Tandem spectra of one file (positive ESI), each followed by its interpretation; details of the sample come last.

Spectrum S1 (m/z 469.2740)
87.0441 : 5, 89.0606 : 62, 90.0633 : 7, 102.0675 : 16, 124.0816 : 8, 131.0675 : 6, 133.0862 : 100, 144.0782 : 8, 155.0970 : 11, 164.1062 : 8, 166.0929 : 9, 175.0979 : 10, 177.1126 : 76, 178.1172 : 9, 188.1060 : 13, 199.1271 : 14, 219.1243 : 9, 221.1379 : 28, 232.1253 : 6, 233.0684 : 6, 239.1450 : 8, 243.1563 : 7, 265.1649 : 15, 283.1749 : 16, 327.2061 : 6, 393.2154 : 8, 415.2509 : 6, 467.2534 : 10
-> Fragments with one fitting formula: 89.0606 C4H9O2+, 87.0441 C4H7O2+. RT = 3.7 min

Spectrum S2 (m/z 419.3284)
99.0506 : 4, 119.0886 : 5, 129.0906 : 4, 184.0571 : 5, 199.0174 : 4, 234.9174 : 4, 249.0690 : 4, 259.2026 : 3, 268.2246 : 4 (C16H30NO2+), 277.1571 : 3, 312.1124 : 4, 316.1945 : 4, 316.2649 : 100 (C21H34NO+), 316.3619 : 3, 317.1309 : 3, 317.2714 : 22, 318.2730 : 9, 329.8742 : 5, 338.9161 : 5, 340.2080 : 6, 351.8740 : 4, 360.0110 : 3, 393.8569 : 5, 394.2790 : 4, 398.8418 : 4, 408.8708 : 5, 412.1736 : 4, 419.3253 : 35 (C25H43N2O3+ (precursor))
-> Best ion formula, uncertain: C25H43N2O3+. RT = 5.1 min.
Ranked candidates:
  CC(C)NC(=O)OC(C)C1CCC2C3CCC4N(C)C(=O)CCC4(C)C3CCC12C as [M+H]+: 0.04
  COCCNC(=O)C(C)C1CCC2(C)CCC(NC(=O)C3CCCCC3)C(C)C2C1O as [M+H-H2O]+: 0.03
  CC(C(=O)NC1CC1)C1CCC2(C)CCC(NC(=O)C3CCCCC3)C(C)C2C1O as [M+H]+: 0.03
  not listed: 0.90

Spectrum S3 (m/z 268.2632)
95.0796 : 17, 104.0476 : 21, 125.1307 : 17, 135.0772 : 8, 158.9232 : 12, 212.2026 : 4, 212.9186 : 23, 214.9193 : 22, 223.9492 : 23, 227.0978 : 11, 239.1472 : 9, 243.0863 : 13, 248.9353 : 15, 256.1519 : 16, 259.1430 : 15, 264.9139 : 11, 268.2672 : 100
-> Precursor loses C4H8 to 212.2026. Fragments with one fitting formula: 125.1307 C9H17+. RT = 5.2 min

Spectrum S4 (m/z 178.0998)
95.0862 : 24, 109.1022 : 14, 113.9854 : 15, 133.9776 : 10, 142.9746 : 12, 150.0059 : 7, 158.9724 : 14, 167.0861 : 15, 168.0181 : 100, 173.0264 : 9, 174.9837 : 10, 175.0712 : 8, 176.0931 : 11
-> Fragments with one fitting formula: 109.1022 C8H13+, 95.0862 C7H11+. RT = 5.4 min

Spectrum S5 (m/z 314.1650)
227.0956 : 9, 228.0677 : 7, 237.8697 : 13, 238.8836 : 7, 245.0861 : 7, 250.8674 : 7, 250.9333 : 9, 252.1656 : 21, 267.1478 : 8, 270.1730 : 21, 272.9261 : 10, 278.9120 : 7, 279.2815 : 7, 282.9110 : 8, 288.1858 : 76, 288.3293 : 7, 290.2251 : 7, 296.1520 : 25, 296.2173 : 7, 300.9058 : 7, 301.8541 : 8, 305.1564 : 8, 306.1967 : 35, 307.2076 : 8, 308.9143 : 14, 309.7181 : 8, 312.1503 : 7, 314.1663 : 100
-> Precursor loses H2O to 296.1520, CO2 to 270.1730. RT = 5.4 min

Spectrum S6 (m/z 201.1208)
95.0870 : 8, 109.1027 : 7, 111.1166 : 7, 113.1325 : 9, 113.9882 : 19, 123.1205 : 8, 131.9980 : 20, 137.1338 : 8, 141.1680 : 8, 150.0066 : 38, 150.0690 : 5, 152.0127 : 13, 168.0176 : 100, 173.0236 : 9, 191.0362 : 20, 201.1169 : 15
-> Fragments with one fitting formula: 137.1338 C10H17+. RT = 6.1 min

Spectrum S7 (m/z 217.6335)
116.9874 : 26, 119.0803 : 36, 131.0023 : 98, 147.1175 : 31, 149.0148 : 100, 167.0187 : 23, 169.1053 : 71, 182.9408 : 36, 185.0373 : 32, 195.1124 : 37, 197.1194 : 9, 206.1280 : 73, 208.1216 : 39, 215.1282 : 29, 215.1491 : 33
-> Unknown. RT = 7.1 min

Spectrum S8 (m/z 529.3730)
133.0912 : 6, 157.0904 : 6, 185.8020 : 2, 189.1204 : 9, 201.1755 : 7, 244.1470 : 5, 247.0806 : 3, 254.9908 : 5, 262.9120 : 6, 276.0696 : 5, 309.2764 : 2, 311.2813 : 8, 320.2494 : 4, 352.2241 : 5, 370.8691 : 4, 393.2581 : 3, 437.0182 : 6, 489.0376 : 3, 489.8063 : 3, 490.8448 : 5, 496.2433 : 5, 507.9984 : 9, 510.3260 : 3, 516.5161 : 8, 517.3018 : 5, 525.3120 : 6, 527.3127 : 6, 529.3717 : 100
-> Best ion formula, uncertain: C27H54NaO8+. This ion alone may not settle the call. RT = 7.3 min

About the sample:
Source: Homo sapiens
Acquired on: maXis
Preparation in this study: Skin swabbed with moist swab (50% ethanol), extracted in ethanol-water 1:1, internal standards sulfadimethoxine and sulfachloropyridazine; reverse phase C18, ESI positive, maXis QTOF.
Sample metadata: clinical group: healthy; material: facial skin swab; extract: ethanol-water 1:1; method: C18 reverse phase, ESI positive, maXis
Title: Shiseido skin samples
Accession: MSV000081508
